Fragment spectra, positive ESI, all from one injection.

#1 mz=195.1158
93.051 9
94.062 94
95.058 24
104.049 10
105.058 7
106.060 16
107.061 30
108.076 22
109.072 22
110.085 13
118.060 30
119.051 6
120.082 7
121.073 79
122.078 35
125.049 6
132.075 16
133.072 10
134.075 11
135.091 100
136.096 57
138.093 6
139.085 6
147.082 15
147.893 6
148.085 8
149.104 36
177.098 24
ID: Formula: undetermined. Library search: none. Retention 6.8 min.

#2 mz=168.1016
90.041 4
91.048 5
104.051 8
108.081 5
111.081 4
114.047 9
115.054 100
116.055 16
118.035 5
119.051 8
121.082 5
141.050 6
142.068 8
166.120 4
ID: Ion formula probably C9H14NO2+. Estimated probability 0.63. Retention 6.8 min.

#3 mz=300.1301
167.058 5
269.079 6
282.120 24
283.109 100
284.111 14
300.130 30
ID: Mass differences fit H2O to 282.120. Formula candidates: C16H18N3O3+ (70% of fragment height). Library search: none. Retention 6.9 min.

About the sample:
Sample origin: Bacillus axarquiensis
Mass spectrometer: micrOTOF-Q II
Preparation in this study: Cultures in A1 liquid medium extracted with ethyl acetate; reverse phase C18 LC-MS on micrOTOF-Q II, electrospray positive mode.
Medium: A1 liquid medium
Extract: ethyl acetate
Method: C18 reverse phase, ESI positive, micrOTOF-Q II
Insecticidal activity class: C
Material: bacterial culture extract
Study: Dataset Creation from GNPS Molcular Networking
Keywords: Marine, Bacteria
Repository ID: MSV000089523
